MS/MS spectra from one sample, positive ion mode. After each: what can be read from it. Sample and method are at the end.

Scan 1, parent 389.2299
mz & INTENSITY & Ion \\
121.0648 & 712 & C8H9O+ \\
149.0234 & 9961 & C8H5O3+ \\
167.0341 & 936 & C8H7O4+ \\
193.1252 & 503 &  \\
213.0818 & 301 &  \\
229.0750 & 585 &  \\
269.1062 & 775 &  \\
331.1587 & 682 &  \\
348.2203 & 341 &  \\
349.1691 & 3169 &  \\
350.1776 & 334 &  \\
358.2085 & 473 &  \\
367.1867 & 566 &  \\
389.2298 & 10000 & C21H34NaO5+ precursor \\
Ion formula probably C21H34NaO5+. This ion alone may not settle the call. RT = 4.6 min

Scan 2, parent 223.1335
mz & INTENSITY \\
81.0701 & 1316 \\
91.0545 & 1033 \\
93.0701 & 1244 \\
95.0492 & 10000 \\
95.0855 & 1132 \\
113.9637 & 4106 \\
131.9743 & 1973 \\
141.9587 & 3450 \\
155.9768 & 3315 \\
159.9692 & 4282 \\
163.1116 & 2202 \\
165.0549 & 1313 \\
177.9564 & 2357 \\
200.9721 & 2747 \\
The ion is C13H19O3+. Possibly formed in the source. Much of the strong signal is not assigned to this ion. RT = 4.6 min

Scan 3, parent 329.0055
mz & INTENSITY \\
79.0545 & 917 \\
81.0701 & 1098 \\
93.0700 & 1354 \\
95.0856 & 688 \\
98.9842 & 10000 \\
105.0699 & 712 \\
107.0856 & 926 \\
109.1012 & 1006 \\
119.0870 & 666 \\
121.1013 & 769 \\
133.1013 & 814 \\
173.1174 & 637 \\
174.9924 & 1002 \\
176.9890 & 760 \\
Fragments with one fitting formula: 121.1013 C9H13+, 109.1012 C8H13+, 107.0856 C8H11+, 105.0699 C8H9+, 95.0856 C7H11+, 93.0700 C7H9+, 81.0701 C6H9+, 79.0545 C6H7+. No confident formula. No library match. RT = 4.6 min

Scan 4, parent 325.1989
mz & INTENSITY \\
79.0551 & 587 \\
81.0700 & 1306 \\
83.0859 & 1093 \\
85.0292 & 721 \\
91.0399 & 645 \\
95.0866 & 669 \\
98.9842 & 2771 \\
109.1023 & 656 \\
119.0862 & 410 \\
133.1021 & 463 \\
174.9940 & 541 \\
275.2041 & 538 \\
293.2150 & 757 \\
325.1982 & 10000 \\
Fragments with one fitting formula: 133.1021 C10H13+, 119.0862 C9H11+, 91.0399 C3H7O3+, 85.0292 C4H5O2+, 83.0859 C6H11+, 81.0700 C6H9+, 79.0551 C6H7+. No confident formula. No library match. RT = 4.8 min

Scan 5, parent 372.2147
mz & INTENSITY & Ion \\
81.0708 & 978 & C6H9+ \\
93.0707 & 728 & C7H9+ \\
95.0864 & 790 & C7H11+ \\
107.0866 & 1028 & C8H11+ \\
109.1022 & 753 & C8H13+ \\
118.0498 & 1851 & C4H8NO3+ \\
147.0439 & 3105 & C9H7O2+ \\
163.1137 & 685 &  \\
173.1197 & 968 & C12H15N+• \\
275.2039 & 703 &  \\
289.1829 & 715 &  \\
333.2031 & 2615 & C18H30NaO4+ (C2HN lost) \\
354.2056 & 1409 & C20H29NNaO3+ (H2O lost) \\
372.2148 & 10000 & C20H31NNaO4+ precursor \\
Likely formula C20H31NO4 ([M+Na]+, ion C20H31NNaO4+). This ion alone may not settle the call. RT = 4.8 min

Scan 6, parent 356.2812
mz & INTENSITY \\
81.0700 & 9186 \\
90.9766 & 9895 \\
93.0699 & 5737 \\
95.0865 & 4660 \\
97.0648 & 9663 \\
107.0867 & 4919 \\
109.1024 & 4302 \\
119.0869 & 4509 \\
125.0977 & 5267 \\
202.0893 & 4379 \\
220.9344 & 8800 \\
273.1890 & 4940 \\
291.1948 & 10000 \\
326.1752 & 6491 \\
Ion formula probably C20H38NO4+. This scan alone may not settle the call. RT = 4.7 min

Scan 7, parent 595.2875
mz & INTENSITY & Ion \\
79.0544 & 833 & C6H7+ \\
81.0700 & 2079 & C6H9+ \\
93.0700 & 1368 & C7H9+ \\
95.0855 & 1974 & C7H11+ \\
107.0856 & 1033 & C8H11+ \\
109.1012 & 1103 & C8H13+ \\
119.0869 & 397 &  \\
121.1012 & 977 & C9H13+ \\
123.1182 & 470 &  \\
133.1026 & 394 &  \\
135.1171 & 591 & C10H15+ \\
335.2196 & 444 &  \\
335.2578 & 10000 & C21H35O3+ \\
336.2612 & 2847 &  \\
Likely the lipid LPI 18:3 (C27H47O12P, [M+H]+). RT = 4.7 min

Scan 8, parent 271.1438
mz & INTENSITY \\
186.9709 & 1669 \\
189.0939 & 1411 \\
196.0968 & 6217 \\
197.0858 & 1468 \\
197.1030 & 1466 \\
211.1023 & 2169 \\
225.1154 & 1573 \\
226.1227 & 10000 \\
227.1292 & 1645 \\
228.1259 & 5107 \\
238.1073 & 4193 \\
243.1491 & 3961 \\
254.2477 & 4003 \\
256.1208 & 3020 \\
Neutral losses: CO to 243.1491, CH3NO to 226.1227. No confident formula. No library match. RT = 4.6 min

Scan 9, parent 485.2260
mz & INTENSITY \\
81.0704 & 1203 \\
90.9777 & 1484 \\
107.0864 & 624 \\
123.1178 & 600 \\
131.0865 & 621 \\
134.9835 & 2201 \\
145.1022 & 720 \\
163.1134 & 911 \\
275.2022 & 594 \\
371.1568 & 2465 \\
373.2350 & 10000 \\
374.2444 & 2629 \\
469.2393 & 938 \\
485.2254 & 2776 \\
Fragments with one fitting formula: 145.1022 C11H13+, 131.0865 C10H11+, 123.1178 C9H15+, 107.0864 C8H11+, 81.0704 C6H9+. No confident formula. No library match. RT = 4.6 min

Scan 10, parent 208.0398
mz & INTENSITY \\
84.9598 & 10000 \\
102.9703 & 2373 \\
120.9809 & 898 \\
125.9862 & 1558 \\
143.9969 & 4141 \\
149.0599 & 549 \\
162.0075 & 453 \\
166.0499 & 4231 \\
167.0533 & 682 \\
Likely calcium adduct ion: CaC7H10N3O2+. This scan alone may not settle the call. RT = 4.6 min

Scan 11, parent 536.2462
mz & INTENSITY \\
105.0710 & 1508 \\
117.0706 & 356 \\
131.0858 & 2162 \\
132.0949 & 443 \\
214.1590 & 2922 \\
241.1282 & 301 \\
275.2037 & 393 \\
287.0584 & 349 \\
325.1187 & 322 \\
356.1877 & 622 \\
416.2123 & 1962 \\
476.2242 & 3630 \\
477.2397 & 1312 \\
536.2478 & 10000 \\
Neutral losses: C2H4O2 to 476.2242. Fragments with one fitting formula: 131.0858 C10H11+, 117.0706 C9H9+. No confident formula. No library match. RT = 4.7 min

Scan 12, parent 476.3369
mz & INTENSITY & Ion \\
105.0699 & 6118 & C8H9+ \\
106.0739 & 308 &  \\
133.0648 & 1163 & C9H9O+ \\
288.1948 & 1203 & C18H26NO2+ (C10H20O3 lost) \\
289.2038 & 360 &  \\
302.2101 & 556 & C19H28NO2+ (C9H18O3 lost) \\
304.2629 & 1089 & C20H34NO+ (C8H12O4 lost) \\
320.1875 & 496 & C18H26NO4+ (C10H20O lost) \\
320.2217 & 10000 & C19H30NO3+ (C9H16O2 lost) \\
321.2253 & 2279 &  \\
458.3283 & 799 & C28H44NO4+ (H2O lost) \\
459.3394 & 408 &  \\
476.3365 & 916 & C28H46NO5+ precursor \\
Ion formula probably C28H46NO5+. This scan alone may not settle the call. RT = 4.7 min

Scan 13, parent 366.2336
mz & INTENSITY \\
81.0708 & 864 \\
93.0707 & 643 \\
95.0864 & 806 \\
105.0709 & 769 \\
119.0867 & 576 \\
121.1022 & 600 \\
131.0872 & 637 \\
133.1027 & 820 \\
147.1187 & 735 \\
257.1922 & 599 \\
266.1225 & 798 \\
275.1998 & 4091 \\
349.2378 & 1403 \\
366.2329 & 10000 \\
Fragments with one fitting formula: 121.1022 C9H13+, 105.0709 C8H9+, 95.0864 C7H11+, 93.0707 C7H9+, 81.0708 C6H9+. No confident formula. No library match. RT = 4.7 min

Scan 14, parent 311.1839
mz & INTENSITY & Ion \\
81.0708 & 925 & C6H9+ \\
95.0491 & 1787 & C6H7O+ \\
95.0856 & 1004 & C7H11+ \\
111.0442 & 1132 & C6H7O2+ \\
133.1029 & 936 &  \\
209.1173 & 10000 & C12H17O3+ (C5H10O2 lost) \\
210.1205 & 1725 &  \\
237.1121 & 7949 & C13H17O4+ (C4H10O lost) \\
237.1522 & 1405 &  \\
238.1156 & 1266 &  \\
255.1230 & 1833 & C13H19O5+ (C4H8 lost) \\
275.2000 & 2729 &  \\
293.2155 & 3333 &  \\
311.1828 & 1396 & C17H27O5+ precursor \\
Likely formula C17H26O5 ([M+H]+, ion C17H27O5+). RT = 4.6 min

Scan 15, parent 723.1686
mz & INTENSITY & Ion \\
81.0705 & 545 & C6H9+ \\
179.0724 & 743 &  \\
186.0316 & 557 &  \\
201.0554 & 456 & C12H9O3+ \\
230.0549 & 4995 & C11H11NaO4+• \\
282.0880 & 602 &  \\
317.1828 & 876 &  \\
318.0713 & 471 &  \\
338.0395 & 3384 & C16H11NaO7+• \\
353.0628 & 10000 & C17H14NaO7+ \\
354.0740 & 1816 & C19H14O7+• \\
365.1043 & 455 &  \\
393.0948 & 3301 &  \\
723.1718 & 3940 & C37H32NaO14+ precursor \\
Ion formula probably C37H32NaO14+. This ion alone may not settle the call. RT = 4.6 min

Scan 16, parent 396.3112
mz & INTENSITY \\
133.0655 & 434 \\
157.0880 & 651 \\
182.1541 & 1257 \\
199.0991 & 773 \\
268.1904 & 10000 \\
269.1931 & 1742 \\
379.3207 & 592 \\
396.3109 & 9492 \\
Ranked ion formulas (unconfirmed): C23H42NO4+ (61% of fragment height). Assuming C23H42NO4+: peaks explained: 268.1904 C15H26NO3+, 182.1541 C11H20NO+, 133.0655 C9H9O+. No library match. RT = 4.7 min

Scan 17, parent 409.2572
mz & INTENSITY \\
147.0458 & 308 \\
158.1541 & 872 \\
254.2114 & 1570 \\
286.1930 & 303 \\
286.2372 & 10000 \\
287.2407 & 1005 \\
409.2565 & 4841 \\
Ion formula probably C23H37O6+. This scan alone may not settle the call. RT = 4.6 min

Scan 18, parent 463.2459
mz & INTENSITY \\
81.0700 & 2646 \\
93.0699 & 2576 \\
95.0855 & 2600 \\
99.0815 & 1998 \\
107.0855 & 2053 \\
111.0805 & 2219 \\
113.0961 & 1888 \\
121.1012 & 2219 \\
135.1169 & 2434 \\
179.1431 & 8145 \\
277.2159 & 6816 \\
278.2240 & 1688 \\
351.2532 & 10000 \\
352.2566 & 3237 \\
Fragments with one fitting formula: 135.1169 C10H15+, 121.1012 C9H13+, 107.0855 C8H11+, 99.0815 C6H11O+, 95.0855 C7H11+, 93.0699 C7H9+, 81.0700 C6H9+. Ranked ion formulas (unconfirmed): C22H40O8P+ (94% of fragment height). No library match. RT = 4.6 min

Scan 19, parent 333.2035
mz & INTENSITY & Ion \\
81.0702 & 506 & C6H9+ \\
93.0708 & 381 & C7H9+ \\
95.0855 & 488 & C7H11+ \\
105.0706 & 247 & C8H9+ \\
107.0867 & 171 &  \\
109.1023 & 303 &  \\
112.0772 & 321 &  \\
119.0865 & 160 & C9H11+ \\
121.1022 & 149 & C9H13+ \\
222.0400 & 170 &  \\
247.1351 & 335 &  \\
315.1939 & 942 & C18H28NaO3+ (H2O lost) \\
316.1990 & 151 &  \\
333.2031 & 10000 & C18H30NaO4+ precursor \\
Likely formula C18H30O4 ([M+Na]+, ion C18H30NaO4+). RT = 4.5 min

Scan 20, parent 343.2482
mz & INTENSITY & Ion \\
81.0700 & 1194 & C6H9+ \\
83.0856 & 2113 & C6H11+ \\
95.0491 & 2113 & C6H7O+ \\
97.1012 & 3767 & C7H13+ \\
107.0856 & 1646 & C8H11+ \\
125.0961 & 4954 & C8H13O+ \\
153.0909 & 1937 & C9H13O2+ (C10H22O3 lost) \\
163.1119 & 1526 & C11H15O+ (C8H20O4 lost) \\
171.1019 & 810 & C9H15O3+ (C10H20O2 lost) \\
189.1121 & 4395 & C9H17O4+ (C10H18O lost) \\
223.1331 & 2350 &  \\
275.2003 & 2350 & C18H27O2+ (CH8O3 lost) \\
293.2104 & 10000 & C18H29O3+ (CH6O2 lost) \\
294.2136 & 2405 &  \\
Tentatively the lipid FA 18:2;O3 methyl ester (C19H34O5, [M+H]+). RT = 4.7 min

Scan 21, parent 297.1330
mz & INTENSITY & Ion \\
84.9607 & 308 &  \\
133.0648 & 10000 & C9H9O+ (C6H12O5 lost) \\
134.0681 & 1073 &  \\
176.9410 & 377 &  \\
204.9334 & 401 &  \\
232.9283 & 1635 &  \\
250.9385 & 1171 &  \\
Likely formula C15H20O6 ([M+H]+, ion C15H21O6+). RT = 4.7 min

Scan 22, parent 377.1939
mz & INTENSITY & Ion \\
93.0707 & 494 & C7H9+ \\
95.0865 & 505 & C7H11+ \\
105.0704 & 526 & C8H9+ \\
123.1186 & 482 &  \\
153.0561 & 587 &  \\
219.1023 & 1516 & C13H15O3+ (C6H15NaO3 lost) \\
237.1116 & 609 & C13H17O4+ (C6H13NaO2 lost) \\
262.2555 & 922 &  \\
291.1610 & 2056 & C17H23O4+ (C2H7NaO2 lost) \\
327.1634 & 546 &  \\
345.1750 & 1499 &  \\
346.2075 & 493 &  \\
359.1876 & 602 &  \\
377.1928 & 10000 & C19H30NaO6+ precursor \\
Ion formula probably C19H30NaO6+. This scan alone may not settle the call. RT = 4.6 min

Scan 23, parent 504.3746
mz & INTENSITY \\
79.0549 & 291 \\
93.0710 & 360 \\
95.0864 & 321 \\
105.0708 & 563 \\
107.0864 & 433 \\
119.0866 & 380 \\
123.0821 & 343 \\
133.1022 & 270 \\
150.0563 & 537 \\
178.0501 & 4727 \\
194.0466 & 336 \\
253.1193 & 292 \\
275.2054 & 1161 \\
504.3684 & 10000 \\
Fragments with one fitting formula: 133.1022 C10H13+, 107.0864 C8H11+, 105.0708 C8H9+, 95.0864 C7H11+, 79.0549 C6H7+. No confident formula. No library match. RT = 4.6 min

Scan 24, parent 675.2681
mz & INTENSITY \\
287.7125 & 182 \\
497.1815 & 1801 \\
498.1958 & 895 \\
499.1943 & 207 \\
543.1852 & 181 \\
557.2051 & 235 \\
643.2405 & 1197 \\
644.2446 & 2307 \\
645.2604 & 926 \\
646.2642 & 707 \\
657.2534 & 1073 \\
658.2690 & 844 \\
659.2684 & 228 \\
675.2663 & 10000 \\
Neutral losses: CH2O to 645.2604, CH4O to 643.2405. Ranked ion formulas (unconfirmed): C34H43O14+ (72% of fragment height). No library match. RT = 4.6 min

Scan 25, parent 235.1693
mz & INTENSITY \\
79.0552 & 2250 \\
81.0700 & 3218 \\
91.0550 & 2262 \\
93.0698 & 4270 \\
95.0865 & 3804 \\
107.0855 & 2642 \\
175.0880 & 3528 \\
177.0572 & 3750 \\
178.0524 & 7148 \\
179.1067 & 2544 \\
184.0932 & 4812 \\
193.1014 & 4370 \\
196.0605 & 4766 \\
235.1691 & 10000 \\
The ion is C15H23O2+. This scan alone may not settle the call. RT = 4.7 min

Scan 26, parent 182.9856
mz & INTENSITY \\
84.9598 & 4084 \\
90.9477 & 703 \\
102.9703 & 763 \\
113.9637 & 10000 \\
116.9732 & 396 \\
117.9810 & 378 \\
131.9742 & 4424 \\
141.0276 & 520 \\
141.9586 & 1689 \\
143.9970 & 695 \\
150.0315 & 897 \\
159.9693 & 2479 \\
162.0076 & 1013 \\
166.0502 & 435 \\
Likely inorganic or metal-containing ion. RT = 4.6 min

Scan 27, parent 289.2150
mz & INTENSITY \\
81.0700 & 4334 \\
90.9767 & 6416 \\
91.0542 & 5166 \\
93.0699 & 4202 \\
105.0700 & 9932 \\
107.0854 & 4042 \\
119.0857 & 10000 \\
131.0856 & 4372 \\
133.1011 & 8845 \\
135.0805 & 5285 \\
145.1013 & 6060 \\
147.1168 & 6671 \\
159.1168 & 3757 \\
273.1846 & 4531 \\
Fragments with one fitting formula: 159.1168 C12H15+, 147.1168 C11H15+, 145.1013 C11H13+, 133.1011 C10H13+, 131.0856 C10H11+, 119.0857 C9H11+, 107.0854 C8H11+, 105.0700 C8H9+, 93.0699 C7H9+, 91.0542 C7H7+, 81.0700 C6H9+. Ranked ion formulas (unconfirmed): C19H29O2+ (86% of fragment height). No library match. RT = 4.8 min

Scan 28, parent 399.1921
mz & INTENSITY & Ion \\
85.1020 & 362 &  \\
101.0602 & 850 & C5H9O2+ \\
105.0343 & 313 &  \\
111.0450 & 1087 & C6H7O2+ \\
129.0560 & 1614 &  \\
133.1028 & 366 &  \\
137.0611 & 321 &  \\
147.0669 & 1147 &  \\
206.9306 & 345 &  \\
336.8913 & 487 &  \\
345.2084 & 619 &  \\
363.2141 & 10000 & C19H32NaO5+ (HCl lost) \\
364.2192 & 2081 &  \\
399.1886 & 2910 & C19H33ClNaO5+ precursor \\
Likely formula C19H33ClO5 ([M+Na]+, ion C19H33ClNaO5+). RT = 4.6 min.
Possible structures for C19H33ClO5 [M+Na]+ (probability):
- O=C(O)CCCCCCC1C(O)CC(O)C1C(O)=CCCCCCCl 0.07
- O=C(O)CCCCCCC1C(O)CC(O)C1C=CC(O)CCCCCl 0.04
- something else 0.89

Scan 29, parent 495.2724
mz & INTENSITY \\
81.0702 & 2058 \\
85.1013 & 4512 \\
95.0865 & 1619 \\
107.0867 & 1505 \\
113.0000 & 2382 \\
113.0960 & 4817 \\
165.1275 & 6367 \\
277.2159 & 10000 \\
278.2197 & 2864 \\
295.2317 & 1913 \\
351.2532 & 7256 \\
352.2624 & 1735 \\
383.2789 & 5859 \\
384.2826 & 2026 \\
Fragments with one fitting formula: 95.0865 C7H11+, 85.1013 C6H13+, 81.0702 C6H9+. No confident formula. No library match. RT = 4.5 min

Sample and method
Sample origin: Zea mays with Bacillus subtilis
Acquired on: Q-Exactive
Preparation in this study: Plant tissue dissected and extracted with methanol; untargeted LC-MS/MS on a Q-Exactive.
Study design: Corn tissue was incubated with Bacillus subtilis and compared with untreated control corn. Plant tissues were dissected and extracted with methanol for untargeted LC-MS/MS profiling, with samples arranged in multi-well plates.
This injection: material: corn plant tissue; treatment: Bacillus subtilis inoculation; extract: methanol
Study: Corn-Bacillus Interaction V
Tags: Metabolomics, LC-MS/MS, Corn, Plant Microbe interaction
